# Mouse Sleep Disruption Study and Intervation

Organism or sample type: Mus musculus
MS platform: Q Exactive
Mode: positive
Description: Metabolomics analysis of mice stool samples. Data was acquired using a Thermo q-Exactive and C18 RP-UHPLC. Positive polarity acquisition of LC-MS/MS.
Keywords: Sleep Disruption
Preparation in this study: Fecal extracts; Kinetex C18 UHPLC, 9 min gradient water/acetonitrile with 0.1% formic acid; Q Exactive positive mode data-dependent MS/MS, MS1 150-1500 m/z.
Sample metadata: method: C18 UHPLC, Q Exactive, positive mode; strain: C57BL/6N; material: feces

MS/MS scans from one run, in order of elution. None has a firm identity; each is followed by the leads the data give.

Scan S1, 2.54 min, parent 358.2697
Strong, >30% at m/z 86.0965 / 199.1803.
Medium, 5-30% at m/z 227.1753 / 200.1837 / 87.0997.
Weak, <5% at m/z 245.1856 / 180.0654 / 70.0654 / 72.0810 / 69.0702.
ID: Likely formula C18H35N3O4 ([M+H]+, ion C18H36N3O4+). (p = 0.99).
Chance of each structure for C18H35N3O4 [M+H]+: Leu-leu-leu, CC(C)CC(N)C(=O)NC(CC(C)C)C(=O)NC(CC(C)C)C(=O)O (0.15) | Ile-Ile-Ile, CCC(C)C(N)C(=O)NC(C(=O)NC(C(=O)O)C(C)CC)C(C)CC (0.04) | none of these (0.81)

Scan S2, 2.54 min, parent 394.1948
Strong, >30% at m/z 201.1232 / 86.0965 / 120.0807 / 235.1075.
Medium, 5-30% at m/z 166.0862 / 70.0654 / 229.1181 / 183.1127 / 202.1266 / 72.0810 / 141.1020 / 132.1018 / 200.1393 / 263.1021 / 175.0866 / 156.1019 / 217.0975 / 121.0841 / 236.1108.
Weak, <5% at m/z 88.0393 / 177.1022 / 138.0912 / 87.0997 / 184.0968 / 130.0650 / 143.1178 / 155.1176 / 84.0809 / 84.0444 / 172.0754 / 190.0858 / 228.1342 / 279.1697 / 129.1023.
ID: Likely formula C19H27N3O6 ([M+H]+, ion C19H28N3O6+). Likely class: Polypeptides. (p = 0.99).
Chance of each structure for C19H27N3O6 [M+H]+: Asp-Phe-Ile, CCC(C)C(NC(=O)C(Cc1ccccc1)NC(=O)C(N)CC(=O)O)C(=O)O (0.17) | Asp-Ile-Phe, CCC(C)C(NC(=O)C(N)CC(=O)O)C(=O)NC(Cc1ccccc1)C(=O)O (0.04) | none of these (0.79)

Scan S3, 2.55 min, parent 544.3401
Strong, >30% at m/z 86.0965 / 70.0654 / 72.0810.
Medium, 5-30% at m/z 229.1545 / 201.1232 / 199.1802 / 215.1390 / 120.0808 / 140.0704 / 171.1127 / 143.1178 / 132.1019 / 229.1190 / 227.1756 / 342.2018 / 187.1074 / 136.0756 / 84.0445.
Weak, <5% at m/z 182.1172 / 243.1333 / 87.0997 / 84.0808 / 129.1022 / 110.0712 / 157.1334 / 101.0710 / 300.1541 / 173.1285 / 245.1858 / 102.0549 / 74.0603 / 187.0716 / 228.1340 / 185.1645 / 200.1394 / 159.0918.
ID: Low-mass fragments fit 86.0965 C5H12N+, 72.0810 C4H10N+, 70.0654 C4H8N+. Formula: undetermined. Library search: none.

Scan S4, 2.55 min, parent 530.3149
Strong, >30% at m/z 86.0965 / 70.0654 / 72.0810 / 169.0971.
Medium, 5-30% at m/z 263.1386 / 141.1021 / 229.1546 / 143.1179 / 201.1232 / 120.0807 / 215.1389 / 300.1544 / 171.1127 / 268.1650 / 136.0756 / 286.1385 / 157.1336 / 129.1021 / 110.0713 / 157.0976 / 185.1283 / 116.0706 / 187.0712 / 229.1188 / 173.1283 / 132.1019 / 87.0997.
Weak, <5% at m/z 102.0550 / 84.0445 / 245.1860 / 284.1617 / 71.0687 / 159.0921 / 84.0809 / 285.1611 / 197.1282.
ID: Ion formula probably C24H44N5O8+. A better scan would help confirm this. (p = 0.58)

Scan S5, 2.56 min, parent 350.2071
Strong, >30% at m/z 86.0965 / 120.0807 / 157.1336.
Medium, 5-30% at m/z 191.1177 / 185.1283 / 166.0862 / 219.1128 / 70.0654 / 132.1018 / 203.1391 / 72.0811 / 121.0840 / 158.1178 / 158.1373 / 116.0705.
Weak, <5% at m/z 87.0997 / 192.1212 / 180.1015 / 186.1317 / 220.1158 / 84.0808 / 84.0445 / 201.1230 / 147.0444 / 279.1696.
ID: [M+H]+ of C18H27N3O4; a weak lead is Ala-Phe-Ile, CCC(C)C(NC(=O)C(Cc1ccccc1)NC(=O)C(C)N)C(=O)O or something close to it. (p = 0.51).
Chance of each structure for C18H27N3O4 [M+H]+: Ala-Phe-Leu, CC(C)CC(NC(=O)C(Cc1ccccc1)NC(=O)C(C)N)C(=O)O (0.16) | Ala-Phe-Ile, CCC(C)C(NC(=O)C(Cc1ccccc1)NC(=O)C(C)N)C(=O)O (0.12) | none of these (0.72)

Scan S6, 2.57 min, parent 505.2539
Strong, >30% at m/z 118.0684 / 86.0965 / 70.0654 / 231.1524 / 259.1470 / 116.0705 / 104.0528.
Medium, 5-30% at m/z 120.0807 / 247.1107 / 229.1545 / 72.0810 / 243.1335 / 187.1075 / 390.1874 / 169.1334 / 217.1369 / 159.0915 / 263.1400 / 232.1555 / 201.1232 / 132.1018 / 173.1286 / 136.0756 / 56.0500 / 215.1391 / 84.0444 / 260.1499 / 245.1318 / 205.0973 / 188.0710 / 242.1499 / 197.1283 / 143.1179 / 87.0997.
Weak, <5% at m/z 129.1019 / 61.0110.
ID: Likely formula C22H40N4O5S2 ([M+H]+, ion C22H41N4O5S2+). A better scan would help confirm this. (p = 0.77)

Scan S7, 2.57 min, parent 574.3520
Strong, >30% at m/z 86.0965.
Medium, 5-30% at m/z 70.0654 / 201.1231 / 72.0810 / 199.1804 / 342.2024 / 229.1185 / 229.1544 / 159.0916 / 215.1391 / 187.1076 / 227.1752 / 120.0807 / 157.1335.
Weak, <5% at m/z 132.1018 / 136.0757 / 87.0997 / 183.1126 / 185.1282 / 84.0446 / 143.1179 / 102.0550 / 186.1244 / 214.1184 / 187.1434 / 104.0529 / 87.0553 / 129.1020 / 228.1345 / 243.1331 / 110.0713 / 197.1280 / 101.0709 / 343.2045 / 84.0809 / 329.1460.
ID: Low-mass fragments fit 86.0965 C5H12N+, 72.0810 C4H10N+, 70.0654 C4H8N+. Formula: undetermined. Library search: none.

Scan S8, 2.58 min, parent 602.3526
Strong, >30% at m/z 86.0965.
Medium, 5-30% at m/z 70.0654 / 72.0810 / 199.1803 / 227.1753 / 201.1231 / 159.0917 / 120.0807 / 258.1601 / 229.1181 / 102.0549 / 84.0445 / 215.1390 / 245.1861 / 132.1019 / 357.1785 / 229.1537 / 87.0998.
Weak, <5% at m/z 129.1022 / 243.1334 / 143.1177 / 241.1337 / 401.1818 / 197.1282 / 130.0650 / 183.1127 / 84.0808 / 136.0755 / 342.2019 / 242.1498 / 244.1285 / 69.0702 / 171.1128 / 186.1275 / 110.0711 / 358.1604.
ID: Low-mass fragments fit 86.0965 C5H12N+, 72.0810 C4H10N+, 70.0654 C4H8N+. Formula: undetermined. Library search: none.
